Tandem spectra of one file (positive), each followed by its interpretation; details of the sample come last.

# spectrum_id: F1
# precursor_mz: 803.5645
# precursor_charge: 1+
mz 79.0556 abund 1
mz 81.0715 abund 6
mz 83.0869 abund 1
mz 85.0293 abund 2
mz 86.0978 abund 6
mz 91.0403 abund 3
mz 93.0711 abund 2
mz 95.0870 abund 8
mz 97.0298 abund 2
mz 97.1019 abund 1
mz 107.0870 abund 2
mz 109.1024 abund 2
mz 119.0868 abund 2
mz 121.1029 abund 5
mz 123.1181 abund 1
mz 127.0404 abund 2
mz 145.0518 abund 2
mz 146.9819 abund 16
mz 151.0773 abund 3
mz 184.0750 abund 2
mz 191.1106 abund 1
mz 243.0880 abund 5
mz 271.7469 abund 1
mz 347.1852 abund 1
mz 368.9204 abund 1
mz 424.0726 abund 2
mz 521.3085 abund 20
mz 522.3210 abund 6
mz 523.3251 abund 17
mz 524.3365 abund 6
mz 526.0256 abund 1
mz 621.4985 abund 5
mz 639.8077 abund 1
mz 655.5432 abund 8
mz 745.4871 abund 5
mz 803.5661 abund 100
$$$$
Tentative composition C44H81N2NaO7P+. A better scan would help confirm this. RT = 438 s

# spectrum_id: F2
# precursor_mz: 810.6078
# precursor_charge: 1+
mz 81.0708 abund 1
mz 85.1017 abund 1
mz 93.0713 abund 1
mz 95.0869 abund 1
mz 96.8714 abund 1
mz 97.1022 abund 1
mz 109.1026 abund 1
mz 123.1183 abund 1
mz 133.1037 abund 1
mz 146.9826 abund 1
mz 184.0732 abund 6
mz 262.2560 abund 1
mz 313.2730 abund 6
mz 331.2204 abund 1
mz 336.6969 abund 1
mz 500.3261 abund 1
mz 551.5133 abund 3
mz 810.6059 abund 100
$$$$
Small ions: 97.1022 C7H13+, 85.1017 C6H13+, 81.0708 C6H9+. Formula: undetermined. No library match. RT = 438 s

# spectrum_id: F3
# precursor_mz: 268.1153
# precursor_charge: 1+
mz 87.0446 abund 49 [C4H7O2+]
mz 90.9774 abund 3
mz 95.0864 abund 3
mz 98.9856 abund 8
mz 101.0602 abund 58 [C5H9O2+]
mz 102.0641 abund 2
mz 172.0968 abund 66 [C8H14NO3+]
mz 173.1006 abund 10
mz 186.1125 abund 100 [C9H16NO3+]
mz 187.1159 abund 13
mz 194.0811 abund 2
mz 208.0969 abund 5 [C11H14NO3+]
$$$$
C11H19NNaO5+; most likely C11H19NO5 as [M+Na]+. No structure assigned. Likely class: Carboxylic acids and derivatives. This ion alone may not settle the call. Estimated probability 0.79. RT = 431 s

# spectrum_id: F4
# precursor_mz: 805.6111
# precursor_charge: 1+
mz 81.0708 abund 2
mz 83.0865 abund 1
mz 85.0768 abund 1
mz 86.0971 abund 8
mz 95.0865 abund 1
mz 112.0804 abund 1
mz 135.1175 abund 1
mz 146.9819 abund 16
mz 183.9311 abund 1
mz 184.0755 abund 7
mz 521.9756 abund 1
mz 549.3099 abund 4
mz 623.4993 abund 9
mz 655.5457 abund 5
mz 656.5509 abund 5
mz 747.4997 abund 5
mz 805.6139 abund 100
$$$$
Small ions: 135.1175 C10H15+, 95.0865 C7H11+, 86.0971 C5H12N+, 85.0768 C4H9N2+, 83.0865 C6H11+, 81.0708 C6H9+. Formula: undetermined. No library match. RT = 440 s

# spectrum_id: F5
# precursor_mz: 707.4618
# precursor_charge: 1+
mz 79.0548 abund 6 [C6H7+]
mz 81.0705 abund 11 [C6H9+]
mz 83.0869 abund 5
mz 85.1026 abund 3
mz 91.0557 abund 3
mz 93.0704 abund 10 [C7H9+]
mz 95.0861 abund 15 [C7H11+]
mz 97.1026 abund 3
mz 107.0860 abund 5 [C8H11+]
mz 109.1016 abund 6 [C8H13+]
mz 121.1030 abund 7
mz 123.1188 abund 3
mz 133.1032 abund 3
mz 134.9819 abund 100 [CH5NaO4P+]
mz 135.1188 abund 3
mz 383.1443 abund 2
mz 439.2134 abund 4
mz 451.2234 abund 5 [C22H37NaO6P+]
mz 495.2746 abund 3
mz 551.3401 abund 3
mz 573.4883 abund 15
mz 574.4913 abund 8
mz 575.5118 abund 4
mz 577.5273 abund 4
mz 595.4703 abund 81
mz 596.4726 abund 39
mz 597.4827 abund 20
mz 607.4041 abund 3
mz 707.4625 abund 30 [C38H69NaO8P+ precursor]
$$$$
C38H69NaO8P+; most likely C38H69O8P as [M+Na]+. No structure assigned. Likely class: Glycerophospholipids. A better scan would help confirm this. Estimated probability 0.74. RT = 439 s.
Ranked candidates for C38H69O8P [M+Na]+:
- CCC=CCC=CCC=CCCCCCCCC(=O)OC(COC(=O)CCCCCCCCCCCCCCC)COP(=O)(O)OC: 0.16
- CCC=CCC=CCC=CCCCCCCCCCC(=O)OC(COC(=O)CCCCCCCCCCCCC)COP(=O)(O)OC: 0.09
- CCCCC=CCC=CCCCCCCCC(=O)OC(COC(=O)CCCCCCCC=CCCCCCCC)COP(=O)(O)OC: 0.04
- other: 0.71

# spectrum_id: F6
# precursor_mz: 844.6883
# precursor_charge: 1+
mz 79.0556 abund 5
mz 81.0705 abund 14 [C6H9+]
mz 83.0860 abund 6 [C6H11+]
mz 90.0565 abund 4
mz 91.0548 abund 5 [C7H7+]
mz 93.0704 abund 5 [C7H9+]
mz 95.0861 abund 13 [C7H11+]
mz 97.1026 abund 5
mz 105.0703 abund 6 [C8H9+]
mz 107.0861 abund 5 [C8H11+]
mz 109.1016 abund 9 [C8H13+]
mz 119.0859 abund 7 [C9H11+]
mz 121.1013 abund 8
mz 133.1031 abund 6
mz 135.1186 abund 5
mz 146.9837 abund 4
mz 147.1188 abund 4
mz 245.2260 abund 8 [C18H29+]
mz 262.2528 abund 57 [C18H32N+]
mz 263.2393 abund 6
mz 263.2610 abund 9
mz 280.2634 abund 52 [C18H34NO+]
mz 281.2668 abund 10
mz 298.2741 abund 19 [C18H36NO2+]
mz 299.2817 abund 5
mz 384.3824 abund 7
mz 628.6055 abund 6
mz 646.6138 abund 19 [C42H80NO3+]
mz 647.6158 abund 9
mz 664.6236 abund 100 [C42H82NO4+]
mz 665.6271 abund 58 [C46H81O2+]
mz 666.6332 abund 11
mz 682.6342 abund 32 [C42H84NO5+]
mz 683.6379 abund 16 [C46H83O3+]
mz 777.5478 abund 19
mz 778.5452 abund 10
$$$$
A weak lead: HexCer 42:1;O4, C48H93NO10, [M+H]+. Estimated probability 0.61. RT = 440 s

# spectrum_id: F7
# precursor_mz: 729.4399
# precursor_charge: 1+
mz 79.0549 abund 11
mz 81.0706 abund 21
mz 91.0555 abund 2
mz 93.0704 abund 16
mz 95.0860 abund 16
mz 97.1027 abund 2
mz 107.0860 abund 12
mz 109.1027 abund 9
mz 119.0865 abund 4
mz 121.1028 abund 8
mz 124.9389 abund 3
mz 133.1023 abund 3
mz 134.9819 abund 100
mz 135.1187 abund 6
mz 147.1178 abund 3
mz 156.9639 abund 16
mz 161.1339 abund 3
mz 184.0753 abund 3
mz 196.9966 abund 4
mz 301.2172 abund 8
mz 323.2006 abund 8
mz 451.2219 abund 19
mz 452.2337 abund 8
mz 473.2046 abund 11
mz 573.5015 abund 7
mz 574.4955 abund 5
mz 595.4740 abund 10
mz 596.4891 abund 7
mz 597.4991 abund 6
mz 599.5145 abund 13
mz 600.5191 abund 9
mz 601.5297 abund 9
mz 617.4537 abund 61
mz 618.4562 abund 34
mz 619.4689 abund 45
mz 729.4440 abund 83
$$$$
Small ions: 107.0860 C8H11+, 95.0860 C7H11+, 93.0704 C7H9+, 81.0706 C6H9+, 79.0549 C6H7+. Formula: undetermined. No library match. RT = 440 s

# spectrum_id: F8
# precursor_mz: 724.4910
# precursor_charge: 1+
mz 79.0549 abund 28 [C6H7+]
mz 81.0705 abund 35 [C6H9+]
mz 83.0869 abund 8
mz 91.0548 abund 13 [C7H7+]
mz 93.0704 abund 35 [C7H9+]
mz 95.0861 abund 37 [C7H11+]
mz 97.0664 abund 2
mz 105.0714 abund 15
mz 107.0859 abund 25 [C8H11+]
mz 109.1015 abund 18 [C8H13+]
mz 113.0014 abund 7
mz 117.0715 abund 6
mz 119.0858 abund 17 [C9H11+]
mz 121.1014 abund 34
mz 123.1185 abund 6
mz 131.0872 abund 7
mz 133.1029 abund 14
mz 135.1168 abund 20 [C10H15+]
mz 145.1031 abund 9
mz 147.1188 abund 11
mz 149.1345 abund 9
mz 159.1187 abund 8
mz 161.1343 abund 7
mz 163.1503 abund 3
mz 169.0261 abund 15 [C4H10O5P+]
mz 173.1351 abund 8
mz 175.1505 abund 7
mz 243.2134 abund 3
mz 261.2214 abund 11 [C18H29O+]
mz 317.2536 abund 9
mz 335.2636 abund 11
mz 447.3539 abund 5
mz 595.4717 abund 100
mz 596.4747 abund 60
mz 597.4863 abund 81
mz 685.4476 abund 3
$$$$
Tentative composition C40H71NO8P+. Estimated probability 0.86. RT = 435 s

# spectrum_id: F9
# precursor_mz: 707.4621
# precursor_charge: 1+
mz 79.0549 abund 5 [C6H7+]
mz 81.0705 abund 13 [C6H9+]
mz 83.0862 abund 4 [C6H11+]
mz 85.1025 abund 3
mz 91.0557 abund 3
mz 93.0705 abund 8 [C7H9+]
mz 95.0861 abund 12 [C7H11+]
mz 107.0870 abund 6
mz 109.1027 abund 6
mz 121.1015 abund 8
mz 133.1023 abund 2
mz 134.9818 abund 100 [CH5NaO4P+]
mz 135.1185 abund 3
mz 327.0811 abund 2
mz 383.1415 abund 5
mz 439.2035 abund 11
mz 440.2066 abund 4
mz 451.2209 abund 5
mz 495.2671 abund 6
mz 496.2793 abund 3
mz 551.3280 abund 5
mz 552.3434 abund 3
mz 573.4885 abund 17
mz 574.4902 abund 8
mz 577.5261 abund 2
mz 595.4698 abund 82
mz 596.4727 abund 36
mz 597.4816 abund 20
mz 607.3931 abund 5
mz 608.4134 abund 3
mz 707.4624 abund 30 [C38H69NaO8P+ precursor]
$$$$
C38H69NaO8P+; most likely C38H69O8P as [M+Na]+. No structure assigned. Likely class: Glycerophospholipids. A better scan would help confirm this. Estimated probability 0.74. RT = 433 s.
Ranked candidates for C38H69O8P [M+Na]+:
- CCC=CCC=CCC=CCCCCCCCC(=O)OC(COC(=O)CCCCCCCCCCCCCCC)COP(=O)(O)OC: 0.16
- CCC=CCC=CCC=CCCCCCCCCCC(=O)OC(COC(=O)CCCCCCCCCCCCC)COP(=O)(O)OC: 0.09
- CCCCC=CCC=CCCCCCCCC(=O)OC(COC(=O)CCCCCCCC=CCCCCCCC)COP(=O)(O)OC: 0.04
- other: 0.71

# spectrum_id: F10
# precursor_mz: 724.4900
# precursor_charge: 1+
mz 79.0549 abund 34 [C6H7+]
mz 81.0705 abund 47 [C6H9+]
mz 83.0869 abund 8
mz 91.0548 abund 17 [C7H7+]
mz 93.0704 abund 46 [C7H9+]
mz 95.0503 abund 3
mz 95.0860 abund 41 [C7H11+]
mz 97.1023 abund 3
mz 105.0704 abund 18 [C8H9+]
mz 107.0859 abund 26 [C8H11+]
mz 109.1016 abund 19 [C8H13+]
mz 113.0016 abund 8
mz 117.0711 abund 3
mz 119.0872 abund 14
mz 121.1015 abund 30
mz 123.1185 abund 7
mz 131.0857 abund 11 [C10H11+]
mz 133.1016 abund 13 [C10H13+]
mz 135.1170 abund 22 [C10H15+]
mz 145.1030 abund 7
mz 147.1178 abund 4 [C11H15+]
mz 149.1344 abund 10
mz 159.1192 abund 7
mz 161.1346 abund 9
mz 163.1503 abund 7
mz 169.0285 abund 13
mz 173.1347 abund 6
mz 175.1502 abund 3
mz 261.2251 abund 7
mz 317.2533 abund 7
mz 335.2632 abund 8
mz 447.3538 abund 3
mz 512.2695 abund 2
mz 595.4722 abund 100
mz 596.4753 abund 54
mz 597.4866 abund 66 [C39H65O4+]
$$$$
Tentative composition C40H71NO8P+. Estimated probability 0.86. RT = 441 s

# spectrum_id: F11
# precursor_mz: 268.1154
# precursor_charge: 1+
mz 86.0613 abund 2
mz 87.0446 abund 51 [C4H7O2+]
mz 90.9781 abund 4
mz 95.0868 abund 4
mz 98.9846 abund 10
mz 101.0602 abund 61 [C5H9O2+]
mz 102.0642 abund 2
mz 172.0968 abund 72 [C8H14NO3+]
mz 173.1005 abund 8
mz 186.1125 abund 100 [C9H16NO3+]
mz 187.1159 abund 15
mz 194.0822 abund 5 [C10H12NO3+]
mz 208.0976 abund 7 [C11H14NO3+]
mz 268.1151 abund 26 [C11H19NNaO5+ precursor]
$$$$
C11H19NNaO5+; most likely C11H19NO5 as [M+Na]+. No structure assigned. This ion alone may not settle the call. Estimated probability 0.84. RT = 437 s

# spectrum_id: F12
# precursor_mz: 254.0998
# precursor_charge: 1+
mz 86.0606 abund 2
mz 87.0446 abund 54 [C4H7O2+]
mz 88.0480 abund 2
mz 101.0601 abund 4
mz 172.0968 abund 100 [C8H14NO3+]
mz 173.1001 abund 10
mz 186.1124 abund 7 [C9H16NO3+]
mz 194.0789 abund 5 [C8H13NNaO3+]
mz 254.0995 abund 13 [C10H17NNaO5+ precursor]
$$$$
Tentatively 2-[acetyl(2-acetyloxyethyl)amino]ethyl acetate, CC(=O)OCCN(CCOC(C)=O)C(C)=O (C10H17NO5, [M+Na]+). Likely class: Carboxylic acids and derivatives. Estimated probability 0.65. RT = 442 s.
Ranked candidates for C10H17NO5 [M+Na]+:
- 2-[acetyl(2-acetyloxyethyl)amino]ethyl acetate, CC(=O)OCCN(CCOC(C)=O)C(C)=O: 0.65
- other: 0.35

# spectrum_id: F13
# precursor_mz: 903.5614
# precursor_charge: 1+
mz 359.7465 abund 6
mz 451.2133 abund 6
mz 459.2204 abund 13 [C30H27N4O+]
mz 460.2343 abund 28 [C25H34NO7+]
mz 461.2365 abund 6
mz 473.2341 abund 61
mz 474.2455 abund 24 [C33H32NO2+]
mz 487.2579 abund 28
mz 515.2419 abund 37
mz 516.2576 abund 26 [C26H36N4O7+•]
mz 520.2492 abund 8 [C34H34NO4+]
mz 521.2303 abund 10 [C29H33N2O7+]
mz 522.2304 abund 7 [C33H32NO5+]
mz 523.2390 abund 7
mz 547.2822 abund 22 [C32H39N2O6+]
mz 548.2858 abund 10
mz 549.2196 abund 9
mz 550.2253 abund 7 [C34H32NO6+]
mz 551.2257 abund 6
mz 565.2538 abund 30
mz 566.2581 abund 9
mz 567.2591 abund 48 [C33H35N4O5+]
mz 575.2664 abund 100 [C35H35N4O4+]
mz 576.2725 abund 37
mz 581.2393 abund 74 [C33H33N4O6+]
mz 582.2457 abund 60
mz 583.2594 abund 30 [C33H35N4O6+]
mz 593.2744 abund 8
mz 594.2857 abund 7 [C37H40NO6+]
mz 595.2546 abund 8 [C34H35N4O6+]
mz 624.2698 abund 20 [C36H38N3O7+]
mz 625.2640 abund 42
mz 626.2708 abund 38
mz 627.2809 abund 45 [C35H39N4O7+]
mz 661.3002 abund 49
mz 662.3214 abund 26 [C40H44N3O6+]
$$$$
C55H75N4O7+; most likely C55H74N4O7 as [M+H]+. No structure assigned. A better scan would help confirm this. Estimated probability 0.78. RT = 437 s.
Ranked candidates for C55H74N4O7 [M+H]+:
- C=Cc1c(C)c2cc3nc(c4c5nc(cc6[nH]c(cc1[nH]2)c(C)c6CC)C(C)=C5C(=O)OC4(O)C(=O)OC)C(CCC(=O)OCC=C(C)CCCC(C)CCCC(C)CCCC(C)C)C3C: 0.13
- other: 0.87

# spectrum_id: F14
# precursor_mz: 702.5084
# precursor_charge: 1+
mz 79.0548 abund 8 [C6H7+]
mz 81.0705 abund 19 [C6H9+]
mz 83.0861 abund 7 [C6H11+]
mz 85.1018 abund 7 [C6H13+]
mz 93.0704 abund 12 [C7H9+]
mz 95.0860 abund 20 [C7H11+]
mz 97.1026 abund 5
mz 105.0703 abund 4
mz 107.0858 abund 8 [C8H11+]
mz 109.1016 abund 12 [C8H13+]
mz 113.0015 abund 3
mz 119.0858 abund 4 [C9H11+]
mz 121.1014 abund 9
mz 123.1172 abund 5 [C9H15+]
mz 131.0875 abund 2
mz 133.1027 abund 3
mz 135.1186 abund 5
mz 137.1342 abund 2
mz 145.1032 abund 2
mz 147.1191 abund 3
mz 149.1344 abund 3
mz 159.1190 abund 2
mz 169.0261 abund 9 [C4H10O5P+]
mz 173.1351 abund 2
mz 184.0760 abund 3
mz 239.2368 abund 5 [C16H31O+]
mz 261.2256 abund 3
mz 313.2732 abund 4 [C19H37O3+]
mz 317.2527 abund 3
mz 447.3554 abund 3
mz 573.3608 abund 3
mz 573.4874 abund 100 [C37H65O4+]
mz 574.4911 abund 49
mz 575.5000 abund 21
$$$$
Tentative composition C38H73NO8P+. Estimated probability 0.68. RT = 431 s

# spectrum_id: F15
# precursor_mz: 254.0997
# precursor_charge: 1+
mz 86.0607 abund 3
mz 87.0446 abund 53 [C4H7O2+]
mz 88.0480 abund 2
mz 101.0601 abund 4 [C5H9O2+]
mz 172.0968 abund 100 [C8H14NO3+]
mz 173.1004 abund 10
mz 186.1125 abund 7 [C9H16NO3+]
mz 194.0790 abund 6 [C8H13NNaO3+]
mz 254.0995 abund 15 [C10H17NNaO5+ precursor]
$$$$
Tentatively 2-[acetyl(2-acetyloxyethyl)amino]ethyl acetate, CC(=O)OCCN(CCOC(C)=O)C(C)=O (C10H17NO5, [M+Na]+). Likely class: Carboxylic acids and derivatives. Estimated probability 0.65. RT = 436 s.
Ranked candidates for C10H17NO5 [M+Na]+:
- 2-[acetyl(2-acetyloxyethyl)amino]ethyl acetate, CC(=O)OCCN(CCOC(C)=O)C(C)=O: 0.65
- other: 0.35

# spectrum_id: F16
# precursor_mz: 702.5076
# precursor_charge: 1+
mz 79.0549 abund 10 [C6H7+]
mz 81.0705 abund 21 [C6H9+]
mz 83.0861 abund 9 [C6H11+]
mz 85.1018 abund 8 [C6H13+]
mz 91.0548 abund 5 [C7H7+]
mz 93.0704 abund 16 [C7H9+]
mz 95.0860 abund 28 [C7H11+]
mz 97.1028 abund 5
mz 105.0715 abund 4
mz 107.0860 abund 9 [C8H11+]
mz 109.1016 abund 15 [C8H13+]
mz 113.0014 abund 3
mz 119.0859 abund 5 [C9H11+]
mz 121.1014 abund 13
mz 123.1171 abund 5 [C9H15+]
mz 131.0873 abund 3
mz 133.1017 abund 4 [C10H13+]
mz 135.1187 abund 7
mz 137.1346 abund 2
mz 145.1031 abund 3
mz 147.1186 abund 3
mz 149.1325 abund 4
mz 159.1192 abund 2
mz 161.1342 abund 2
mz 169.0262 abund 12 [C4H10O5P+]
mz 184.0764 abund 3
mz 239.2370 abund 5 [C16H31O+]
mz 261.2206 abund 5
mz 313.2738 abund 4 [C19H37O3+]
mz 317.2543 abund 2
mz 447.3560 abund 3
mz 573.3637 abund 3
mz 573.4877 abund 100 [C37H65O4+]
mz 574.4910 abund 46
mz 575.5002 abund 20
$$$$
Tentative composition C38H73NO8P+. Estimated probability 0.68. RT = 437 s

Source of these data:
Species: Zea mays
Instrument: Q-Exactive
Health: healthy
Method: Q-Exactive LC-MS/MS
Project: 3D-Maize I
